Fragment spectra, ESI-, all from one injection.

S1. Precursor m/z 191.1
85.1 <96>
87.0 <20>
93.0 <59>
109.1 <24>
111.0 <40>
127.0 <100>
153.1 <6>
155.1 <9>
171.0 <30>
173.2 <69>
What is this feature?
Ion formula probably C7H11O6-. This scan alone may not settle the call. Retention 6.7 min. CE 35.

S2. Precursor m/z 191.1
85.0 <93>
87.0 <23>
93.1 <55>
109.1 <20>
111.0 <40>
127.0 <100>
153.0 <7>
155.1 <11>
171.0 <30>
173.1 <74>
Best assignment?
Ion formula probably C7H11O6-. This scan alone may not settle the call. Retention 6.7 min. CE 35.

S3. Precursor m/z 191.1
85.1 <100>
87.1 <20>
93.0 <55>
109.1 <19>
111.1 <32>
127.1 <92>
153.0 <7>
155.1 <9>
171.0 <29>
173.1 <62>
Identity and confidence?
Ion formula probably C7H11O6-. This scan alone may not settle the call. Retention 6.7 min. CE 35.

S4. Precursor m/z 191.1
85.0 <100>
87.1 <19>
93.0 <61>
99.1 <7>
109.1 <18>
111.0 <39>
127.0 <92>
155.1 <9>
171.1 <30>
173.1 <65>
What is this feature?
Ion formula probably C7H11O6-. This scan alone may not settle the call. Retention 6.8 min. CE 35.

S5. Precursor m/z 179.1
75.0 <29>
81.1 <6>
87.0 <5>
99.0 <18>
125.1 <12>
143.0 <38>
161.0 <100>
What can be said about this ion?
Ion formula probably C6H11O6-. Retention 6.8 min. CE 35.

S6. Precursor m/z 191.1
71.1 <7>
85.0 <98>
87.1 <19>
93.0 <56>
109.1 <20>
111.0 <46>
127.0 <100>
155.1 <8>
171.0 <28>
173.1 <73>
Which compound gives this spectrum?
Ion formula probably C7H11O6-. This scan alone may not settle the call. Retention 6.8 min. CE 35.

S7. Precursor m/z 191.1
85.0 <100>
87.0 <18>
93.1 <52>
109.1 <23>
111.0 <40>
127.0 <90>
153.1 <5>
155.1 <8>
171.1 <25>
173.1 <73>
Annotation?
Ion formula probably C7H11O6-. This scan alone may not settle the call. Retention 6.8 min. CE 35.

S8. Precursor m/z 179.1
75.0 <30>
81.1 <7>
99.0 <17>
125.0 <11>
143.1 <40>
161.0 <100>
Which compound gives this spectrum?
Ion formula probably C6H11O6-. This scan alone may not settle the call. Retention 6.8 min. CE 35.

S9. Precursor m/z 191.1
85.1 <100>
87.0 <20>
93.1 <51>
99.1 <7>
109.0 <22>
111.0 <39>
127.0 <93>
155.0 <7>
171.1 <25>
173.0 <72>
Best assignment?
Ion formula probably C7H11O6-. This scan alone may not settle the call. Retention 6.8 min. CE 35.

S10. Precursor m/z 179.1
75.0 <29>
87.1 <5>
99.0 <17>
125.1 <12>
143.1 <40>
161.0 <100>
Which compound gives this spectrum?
Ion formula probably C6H11O6-. Retention 6.8 min. CE 35.

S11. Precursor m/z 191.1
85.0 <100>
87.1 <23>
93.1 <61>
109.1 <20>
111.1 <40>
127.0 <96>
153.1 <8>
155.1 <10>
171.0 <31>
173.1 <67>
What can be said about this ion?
Ion formula probably C7H11O6-. Retention 6.9 min. CE 35.

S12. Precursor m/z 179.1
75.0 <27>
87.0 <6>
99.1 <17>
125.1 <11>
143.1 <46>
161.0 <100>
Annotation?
Ion formula probably C6H11O6-. This scan alone may not settle the call. Retention 6.9 min. CE 35.

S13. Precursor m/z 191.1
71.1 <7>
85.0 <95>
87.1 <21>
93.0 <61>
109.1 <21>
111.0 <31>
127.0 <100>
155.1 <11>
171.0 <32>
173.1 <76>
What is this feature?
Ion formula probably C7H11O6-. This scan alone may not settle the call. Retention 6.9 min. CE 35.

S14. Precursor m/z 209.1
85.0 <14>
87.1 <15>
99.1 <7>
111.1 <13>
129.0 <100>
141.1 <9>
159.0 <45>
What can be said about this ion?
Ion formula probably C7H13O7-. This ion alone may not settle the call. Retention 6.9 min. CE 35.

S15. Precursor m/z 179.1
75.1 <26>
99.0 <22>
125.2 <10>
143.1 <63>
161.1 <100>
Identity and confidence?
Ion formula probably C6H11O6-. This scan alone may not settle the call. Retention 6.9 min. CE 35.

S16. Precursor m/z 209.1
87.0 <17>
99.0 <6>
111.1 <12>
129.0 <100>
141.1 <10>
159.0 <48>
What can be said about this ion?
Ion formula probably C7H13O7-. This ion alone may not settle the call. Retention 6.9 min. CE 35.

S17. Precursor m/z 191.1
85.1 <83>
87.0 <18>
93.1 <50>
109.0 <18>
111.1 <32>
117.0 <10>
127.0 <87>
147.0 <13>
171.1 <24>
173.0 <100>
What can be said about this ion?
Ion formula probably C7H11O6-. This scan alone may not settle the call. Retention 6.9 min. CE 35.

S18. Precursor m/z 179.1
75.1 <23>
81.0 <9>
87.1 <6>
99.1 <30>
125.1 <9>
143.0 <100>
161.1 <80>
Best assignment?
Ion formula probably C6H11O6-. This scan alone may not settle the call. Retention 6.9 min. CE 35.

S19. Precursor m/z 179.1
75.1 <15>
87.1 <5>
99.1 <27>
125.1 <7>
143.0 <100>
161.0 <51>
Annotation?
Ion formula probably C6H11O6-. This scan alone may not settle the call. Retention 7.0 min. CE 35.

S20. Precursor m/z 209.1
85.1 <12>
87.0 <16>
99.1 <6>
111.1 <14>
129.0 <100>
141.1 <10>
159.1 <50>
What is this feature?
Ion formula probably C7H13O7-. This ion alone may not settle the call. Retention 7.0 min. CE 35.

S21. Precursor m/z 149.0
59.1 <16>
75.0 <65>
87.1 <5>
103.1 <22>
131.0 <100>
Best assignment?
Ion formula probably C5H9O5-. This scan alone may not settle the call. Retention 7.0 min. CE 35.

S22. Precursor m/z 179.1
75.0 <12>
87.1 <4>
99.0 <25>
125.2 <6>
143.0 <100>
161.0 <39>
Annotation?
Ion formula probably C6H11O6-. This scan alone may not settle the call. Retention 7.0 min. CE 35.

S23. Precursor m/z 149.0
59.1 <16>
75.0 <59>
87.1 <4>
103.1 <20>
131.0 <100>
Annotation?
Ion formula probably C5H9O5-. This scan alone may not settle the call. Retention 7.0 min. CE 35.

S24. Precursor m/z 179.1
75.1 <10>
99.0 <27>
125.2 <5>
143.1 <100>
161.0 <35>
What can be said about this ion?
Ion formula probably C6H11O6-. This scan alone may not settle the call. Retention 7.0 min. CE 35.

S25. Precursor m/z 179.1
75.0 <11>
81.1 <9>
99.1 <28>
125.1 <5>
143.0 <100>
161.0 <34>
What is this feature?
Ion formula probably C6H11O6-. This scan alone may not settle the call. Retention 7.0 min. CE 35.

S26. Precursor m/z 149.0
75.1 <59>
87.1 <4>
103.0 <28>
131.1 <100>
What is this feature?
Ion formula probably C5H9O5-. This scan alone may not settle the call. Retention 7.1 min. CE 35.

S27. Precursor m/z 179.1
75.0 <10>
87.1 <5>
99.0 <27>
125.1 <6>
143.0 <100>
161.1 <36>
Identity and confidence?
Ion formula probably C6H11O6-. This scan alone may not settle the call. Retention 7.1 min. CE 35.

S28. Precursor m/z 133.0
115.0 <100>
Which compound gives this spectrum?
Ion formula probably C4H5O5-. Retention 7.1 min. CE 35.

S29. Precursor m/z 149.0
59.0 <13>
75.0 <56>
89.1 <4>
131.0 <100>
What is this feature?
Ion formula probably C5H9O5-. This scan alone may not settle the call. Retention 7.1 min. CE 35.

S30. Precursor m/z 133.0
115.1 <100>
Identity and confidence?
Ion formula probably C4H5O5-. This scan alone may not settle the call. Retention 7.2 min. CE 35.

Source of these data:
Listed for the study as a whole: Jatropha curcas, blank sample
Instrument: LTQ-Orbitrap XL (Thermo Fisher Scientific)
Run details: tissue: fruit; organism: Jatropha curcas; isolate: KDRI2022_SE15_JC0001
Project: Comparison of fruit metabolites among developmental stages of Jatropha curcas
